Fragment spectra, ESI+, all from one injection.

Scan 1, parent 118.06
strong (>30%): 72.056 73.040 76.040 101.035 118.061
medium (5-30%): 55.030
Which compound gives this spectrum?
Small ions: 101.035 C3H5N2O2+, 76.040 C2H6NO2+, 73.040 C2H5N2O+, 72.056 C2H6N3+. Formula: undetermined. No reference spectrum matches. Retention time: 13.0 min.

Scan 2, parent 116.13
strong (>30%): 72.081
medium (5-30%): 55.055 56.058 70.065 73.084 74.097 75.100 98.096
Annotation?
Small ions: 74.097 C4H12N+, 72.081 C4H10N+. Formula: undetermined. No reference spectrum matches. Retention time: 12.9 min.

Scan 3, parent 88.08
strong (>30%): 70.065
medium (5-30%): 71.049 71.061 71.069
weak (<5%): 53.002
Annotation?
Formula: undetermined. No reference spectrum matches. Retention time: 12.9 min.

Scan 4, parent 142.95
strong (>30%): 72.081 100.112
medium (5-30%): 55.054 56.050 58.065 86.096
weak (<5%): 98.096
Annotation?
Formula: undetermined. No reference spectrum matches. Retention time: 13.0 min.

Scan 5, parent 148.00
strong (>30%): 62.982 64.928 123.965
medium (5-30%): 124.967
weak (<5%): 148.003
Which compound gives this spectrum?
Likely inorganic or metal-containing ion. (p = 0.80). Retention time: 12.9 min.

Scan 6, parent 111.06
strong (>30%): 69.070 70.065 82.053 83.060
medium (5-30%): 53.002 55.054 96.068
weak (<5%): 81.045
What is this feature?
Formula: undetermined. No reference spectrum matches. Retention time: 12.9 min.

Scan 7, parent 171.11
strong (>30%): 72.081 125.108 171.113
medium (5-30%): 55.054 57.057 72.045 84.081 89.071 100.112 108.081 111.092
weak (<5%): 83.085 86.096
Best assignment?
Small ions: 100.112 C6H14N+, 89.071 C3H9N2O+, 72.081 C4H10N+. Formula: undetermined. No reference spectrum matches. Retention time: 12.9 min.

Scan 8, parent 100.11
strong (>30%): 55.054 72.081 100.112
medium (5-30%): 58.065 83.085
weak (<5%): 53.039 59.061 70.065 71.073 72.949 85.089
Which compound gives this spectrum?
Small ions: 83.085 C6H11+, 72.081 C4H10N+, 70.065 C4H8N+. Formula: undetermined. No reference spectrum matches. Retention time: 13.0 min.

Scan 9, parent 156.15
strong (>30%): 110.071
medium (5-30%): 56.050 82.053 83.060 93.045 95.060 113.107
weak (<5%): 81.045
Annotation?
Small ions: 113.107 C6H13N2+, 83.060 C4H7N2+. Formula: undetermined. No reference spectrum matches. Retention time: 13.0 min.

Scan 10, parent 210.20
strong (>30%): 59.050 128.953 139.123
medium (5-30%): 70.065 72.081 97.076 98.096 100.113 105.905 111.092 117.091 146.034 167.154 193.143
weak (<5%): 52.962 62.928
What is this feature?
Formula: undetermined. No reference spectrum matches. Retention time: 12.9 min.

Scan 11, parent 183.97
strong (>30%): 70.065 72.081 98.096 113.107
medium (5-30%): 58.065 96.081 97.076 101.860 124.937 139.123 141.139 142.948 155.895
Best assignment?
Likely inorganic or metal-containing ion. A better scan would help confirm this. (p = 0.78). Retention time: 13.0 min.

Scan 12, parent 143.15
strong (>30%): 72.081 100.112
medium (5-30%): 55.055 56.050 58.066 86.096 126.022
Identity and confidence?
Possibly a dimer of the ion at 72.081. Formula: undetermined. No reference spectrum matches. Retention time: 12.9 min.

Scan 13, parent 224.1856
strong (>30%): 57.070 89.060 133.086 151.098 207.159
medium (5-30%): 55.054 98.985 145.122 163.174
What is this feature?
Small ions: 151.098 C7H11N4+. Formula: undetermined. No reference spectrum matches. Retention time: 12.9 min.

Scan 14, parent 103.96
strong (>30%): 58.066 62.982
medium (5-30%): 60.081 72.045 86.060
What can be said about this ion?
Formula: undetermined. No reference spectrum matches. Retention time: 13.0 min.

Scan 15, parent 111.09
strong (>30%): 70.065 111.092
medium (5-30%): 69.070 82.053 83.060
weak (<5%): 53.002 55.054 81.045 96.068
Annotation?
Small ions: 83.060 C4H7N2+, 81.045 C4H5N2+, 70.065 C4H8N+, 69.070 C5H9+, 55.054 C4H7+. Often a marker: 70.065 (proline immonium); isomers are possible. Formula: undetermined. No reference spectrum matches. Retention time: 12.9 min.

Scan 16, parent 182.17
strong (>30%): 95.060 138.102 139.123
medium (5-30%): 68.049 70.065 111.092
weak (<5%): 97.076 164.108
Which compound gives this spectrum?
Formula: undetermined. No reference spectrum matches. Retention time: 12.8 min.

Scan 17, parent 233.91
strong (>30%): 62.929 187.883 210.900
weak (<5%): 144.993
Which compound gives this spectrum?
Likely inorganic or metal-containing ion. (p = 0.80). Retention time: 13.0 min.

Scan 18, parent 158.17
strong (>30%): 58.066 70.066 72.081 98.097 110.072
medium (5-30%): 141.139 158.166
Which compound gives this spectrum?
Formula: undetermined. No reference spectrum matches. Retention time: 12.8 min.

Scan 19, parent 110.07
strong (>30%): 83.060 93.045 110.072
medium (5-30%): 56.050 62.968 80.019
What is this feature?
Small ions: 93.045 C5H5N2+, 83.060 C4H7N2+, 56.050 C3H6N+. Formula: undetermined. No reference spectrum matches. Retention time: 12.9 min.

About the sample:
Organism: Homo sapiens
Mass spectrometer: Q Exactive
Smoking: NonSmoker
Material: urine
Method: pHILIC, Q Exactive, positive mode MS/MS
Extract: chloroform/methanol/water (1:3:1)
Clinical group: resistant hypertension patients
Dataset: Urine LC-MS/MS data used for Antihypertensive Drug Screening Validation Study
